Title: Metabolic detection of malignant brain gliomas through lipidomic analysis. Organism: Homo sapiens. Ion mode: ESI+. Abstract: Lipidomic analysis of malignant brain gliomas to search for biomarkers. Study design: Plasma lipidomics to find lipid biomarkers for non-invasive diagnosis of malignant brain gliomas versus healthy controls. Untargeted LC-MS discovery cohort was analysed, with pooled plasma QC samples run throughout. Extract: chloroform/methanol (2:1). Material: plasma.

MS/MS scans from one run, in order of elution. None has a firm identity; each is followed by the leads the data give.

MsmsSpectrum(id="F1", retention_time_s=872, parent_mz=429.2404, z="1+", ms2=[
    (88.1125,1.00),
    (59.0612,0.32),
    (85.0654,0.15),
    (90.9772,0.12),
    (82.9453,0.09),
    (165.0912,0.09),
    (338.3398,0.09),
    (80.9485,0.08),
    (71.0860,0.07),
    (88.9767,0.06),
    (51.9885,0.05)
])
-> Fragments with one fitting formula: 88.1125 C5H14N+, 71.0860 C5H11+, 59.0612 C2H7N2+. No confident formula. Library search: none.

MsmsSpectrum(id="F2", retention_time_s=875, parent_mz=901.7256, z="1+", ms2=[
    (901.7229,1.00,"C57H98NaO6+ (precursor)"),
    (603.5340,0.54),
    (81.0705,0.47,"C6H9+"),
    (601.5178,0.47),
    (95.0858,0.42,"C7H11+"),
    (67.0549,0.30,"C5H7+"),
    (602.5264,0.27),
    (604.5383,0.22),
    (83.0862,0.18,"C6H11+"),
    (93.0703,0.17,"C7H9+"),
    (69.0706,0.17,"C5H9+"),
    (97.1018,0.16,"C7H13+"),
    (109.1015,0.15,"C8H13+"),
    (599.5015,0.08,"C37H68NaO4+"),
    (121.1015,0.07,"C9H13+"),
    (135.1167,0.07,"C10H15+"),
    (107.0859,0.06,"C8H11+"),
    (600.5054,0.06),
    (79.0549,0.06,"C6H7+"),
    (123.1174,0.05,"C9H15+"),
    (456.9930,0.04),
    (91.0549,0.04,"C7H7+"),
    (170.9609,0.04),
    (320.8137,0.04),
    (190.0835,0.04),
    (119.0855,0.03,"C9H11+")
])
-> Best ion formula, uncertain: C57H98NaO6+.

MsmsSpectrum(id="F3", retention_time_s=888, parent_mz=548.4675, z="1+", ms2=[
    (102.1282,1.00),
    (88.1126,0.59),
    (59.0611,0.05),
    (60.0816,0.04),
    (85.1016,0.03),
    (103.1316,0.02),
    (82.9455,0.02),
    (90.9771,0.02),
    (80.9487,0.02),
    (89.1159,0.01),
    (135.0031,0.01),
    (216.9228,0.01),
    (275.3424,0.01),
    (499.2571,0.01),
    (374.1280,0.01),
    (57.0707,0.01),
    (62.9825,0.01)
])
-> Fragments with one fitting formula: 102.1282 C6H16N+, 88.1126 C5H14N+. Tentative formulas, best first: C34H62NO4+ (59% of fragment height). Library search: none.

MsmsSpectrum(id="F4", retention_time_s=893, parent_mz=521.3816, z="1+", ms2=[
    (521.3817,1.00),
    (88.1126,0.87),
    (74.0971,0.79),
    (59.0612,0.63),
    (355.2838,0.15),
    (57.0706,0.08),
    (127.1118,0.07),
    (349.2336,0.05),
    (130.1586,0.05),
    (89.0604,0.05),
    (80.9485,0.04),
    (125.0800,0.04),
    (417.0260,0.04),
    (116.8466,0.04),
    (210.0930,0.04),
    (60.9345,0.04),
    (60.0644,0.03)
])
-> Composition C29H54NaO6+; not identified further. This ion alone may not settle the call. Much of the strong signal is not assigned to this ion.

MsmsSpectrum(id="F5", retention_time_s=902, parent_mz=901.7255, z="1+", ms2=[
    (901.7262,1.00,"C57H98NaO6+ (precursor)"),
    (603.5350,0.41),
    (81.0706,0.40,"C6H9+"),
    (95.0861,0.38,"C7H11+"),
    (67.0550,0.32,"C5H7+"),
    (601.5193,0.32),
    (602.5190,0.24),
    (604.5374,0.23),
    (69.0705,0.19,"C5H9+"),
    (83.0862,0.18,"C6H11+"),
    (121.1014,0.18,"C9H13+"),
    (109.1016,0.10,"C8H13+"),
    (91.9295,0.08),
    (599.4973,0.06),
    (123.1173,0.06,"C9H15+"),
    (107.0859,0.06,"C8H11+"),
    (93.0704,0.06,"C7H9+"),
    (600.5095,0.06),
    (80.9486,0.06),
    (79.0549,0.05,"C6H7+"),
    (630.4135,0.05),
    (133.1017,0.05,"C10H13+"),
    (459.4350,0.05),
    (747.5790,0.05),
    (135.1169,0.05,"C10H15+"),
    (762.2525,0.04),
    (699.6724,0.04,"C47H87O3+"),
    (105.0707,0.04,"C8H9+")
])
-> Best ion formula, uncertain: C57H98NaO6+.

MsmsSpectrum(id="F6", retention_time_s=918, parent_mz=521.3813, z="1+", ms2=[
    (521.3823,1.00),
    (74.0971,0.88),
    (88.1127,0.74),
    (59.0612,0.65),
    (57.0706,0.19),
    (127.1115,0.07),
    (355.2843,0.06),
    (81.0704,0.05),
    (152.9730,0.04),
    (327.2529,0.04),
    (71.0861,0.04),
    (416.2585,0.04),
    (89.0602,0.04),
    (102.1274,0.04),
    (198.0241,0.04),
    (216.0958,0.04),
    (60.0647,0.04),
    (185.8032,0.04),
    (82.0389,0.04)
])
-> Best ion formula, uncertain: C29H54NaO6+. Much of the strong signal is not assigned to this ion.

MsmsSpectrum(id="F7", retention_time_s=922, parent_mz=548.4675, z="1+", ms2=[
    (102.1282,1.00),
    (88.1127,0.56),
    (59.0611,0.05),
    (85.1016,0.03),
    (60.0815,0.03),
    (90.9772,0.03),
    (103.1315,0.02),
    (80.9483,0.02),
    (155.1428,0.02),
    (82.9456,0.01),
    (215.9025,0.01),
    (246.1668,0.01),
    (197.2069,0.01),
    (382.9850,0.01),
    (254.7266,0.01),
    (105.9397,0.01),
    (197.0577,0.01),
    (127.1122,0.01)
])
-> Fragments with one fitting formula: 102.1282 C6H16N+, 88.1127 C5H14N+. Tentative formulas, best first: C34H62NO4+ (59% of fragment height). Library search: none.

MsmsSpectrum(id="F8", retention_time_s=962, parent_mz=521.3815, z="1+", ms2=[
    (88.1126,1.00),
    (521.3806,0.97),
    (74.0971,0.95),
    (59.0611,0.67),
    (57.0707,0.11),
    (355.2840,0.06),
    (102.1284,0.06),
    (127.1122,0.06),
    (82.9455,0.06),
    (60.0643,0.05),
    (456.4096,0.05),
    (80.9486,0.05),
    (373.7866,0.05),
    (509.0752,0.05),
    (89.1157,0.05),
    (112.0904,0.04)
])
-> Composition C29H54NaO6+; not identified further. This ion alone may not settle the call. Much of the strong signal is not assigned to this ion.

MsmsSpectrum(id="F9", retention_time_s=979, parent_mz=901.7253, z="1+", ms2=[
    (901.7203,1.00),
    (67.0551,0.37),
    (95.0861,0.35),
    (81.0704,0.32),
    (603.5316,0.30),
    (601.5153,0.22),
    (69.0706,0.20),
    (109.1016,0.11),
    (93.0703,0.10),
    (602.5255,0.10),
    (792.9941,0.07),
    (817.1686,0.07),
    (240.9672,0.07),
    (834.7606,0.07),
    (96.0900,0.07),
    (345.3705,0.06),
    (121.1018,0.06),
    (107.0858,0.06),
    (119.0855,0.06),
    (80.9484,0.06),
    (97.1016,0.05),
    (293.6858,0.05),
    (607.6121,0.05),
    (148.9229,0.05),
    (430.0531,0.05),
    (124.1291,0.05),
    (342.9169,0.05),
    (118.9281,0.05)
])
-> Fragments with one fitting formula: 121.1018 C9H13+, 119.0855 C9H11+, 109.1016 C8H13+, 107.0858 C8H11+, 97.1016 C7H13+, 95.0861 C7H11+, 93.0703 C7H9+, 81.0704 C6H9+, 69.0706 C5H9+, 67.0551 C5H7+. No confident formula. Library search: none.

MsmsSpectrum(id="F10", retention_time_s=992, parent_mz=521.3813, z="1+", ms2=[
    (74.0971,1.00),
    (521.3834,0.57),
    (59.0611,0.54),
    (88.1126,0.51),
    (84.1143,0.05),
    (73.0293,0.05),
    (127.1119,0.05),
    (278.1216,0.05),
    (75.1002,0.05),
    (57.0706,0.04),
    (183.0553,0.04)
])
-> Composition C29H54NaO6+; not identified further. This ion alone may not settle the call. Much of the strong signal is not assigned to this ion.

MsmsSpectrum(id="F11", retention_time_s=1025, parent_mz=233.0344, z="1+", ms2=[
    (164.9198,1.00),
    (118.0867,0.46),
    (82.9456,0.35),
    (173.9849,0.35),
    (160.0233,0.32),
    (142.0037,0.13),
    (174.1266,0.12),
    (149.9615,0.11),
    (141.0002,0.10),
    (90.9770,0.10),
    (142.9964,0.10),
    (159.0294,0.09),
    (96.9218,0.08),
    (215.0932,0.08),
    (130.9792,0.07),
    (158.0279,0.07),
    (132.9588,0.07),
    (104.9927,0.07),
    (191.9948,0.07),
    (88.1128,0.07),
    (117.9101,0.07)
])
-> No confident formula. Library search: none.

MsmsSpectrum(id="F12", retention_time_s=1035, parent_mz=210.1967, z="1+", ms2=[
    (139.1231,1.00,"C8H15N2+ (C4H9N lost)"),
    (149.0234,0.38),
    (210.1965,0.21,"C12H24N3+ (precursor)"),
    (150.0267,0.18),
    (167.1544,0.16,"C10H19N2+ (C2H5N lost)"),
    (88.1126,0.15,"C5H14N+ (C7H10N2 lost)"),
    (72.0815,0.13,"C4H10N+ (C8H14N2 lost)"),
    (153.1385,0.11,"C9H17N2+ (C3H7N lost)"),
    (100.1126,0.11,"C6H14N+ (C6H10N2 lost)"),
    (111.0919,0.10,"C6H11N2+ (C6H13N lost)"),
    (98.0968,0.06,"C6H12N+ (C6H12N2 lost)"),
    (140.1261,0.06),
    (97.0767,0.05,"C5H9N2+ (C7H15N lost)"),
    (141.0012,0.05),
    (96.0816,0.05,"C6H10N+ (C6H14N2 lost)"),
    (70.0660,0.04),
    (150.1284,0.04),
    (165.1399,0.03),
    (125.1083,0.03),
    (152.1437,0.03),
    (95.0500,0.03),
    (122.0973,0.02),
    (137.1083,0.02),
    (90.9775,0.01),
    (168.1587,0.01),
    (151.1235,0.01),
    (124.1129,0.01),
    (105.0453,0.01)
])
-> Best ion formula, uncertain: C12H24N3+. Estimated probability 0.57.

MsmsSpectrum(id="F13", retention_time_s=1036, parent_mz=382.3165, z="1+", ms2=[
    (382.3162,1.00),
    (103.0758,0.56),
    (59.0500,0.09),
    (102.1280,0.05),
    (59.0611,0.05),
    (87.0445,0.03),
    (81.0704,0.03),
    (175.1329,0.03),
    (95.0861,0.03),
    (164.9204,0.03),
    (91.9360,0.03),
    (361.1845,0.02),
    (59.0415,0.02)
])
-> Fragments with one fitting formula: 102.1280 C6H16N+, 95.0861 C7H11+, 87.0445 C4H7O2+, 81.0704 C6H9+, 59.0611 C2H7N2+, 59.0500 C3H7O+. Tentative formulas, best first: C20H40N5O2+ (78% of fragment height). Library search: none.

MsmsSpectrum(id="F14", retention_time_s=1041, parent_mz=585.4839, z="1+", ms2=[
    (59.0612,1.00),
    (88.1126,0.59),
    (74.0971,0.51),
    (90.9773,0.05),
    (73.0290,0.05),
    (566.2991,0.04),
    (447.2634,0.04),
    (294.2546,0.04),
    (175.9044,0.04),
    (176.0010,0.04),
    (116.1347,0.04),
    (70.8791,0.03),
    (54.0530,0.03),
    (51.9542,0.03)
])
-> Fragments with one fitting formula: 88.1126 C5H14N+, 74.0971 C4H12N+, 73.0290 C3H5O2+, 59.0612 C2H7N2+. Tentative formulas, best first: C33H65N2O6+ (62% of fragment height). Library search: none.
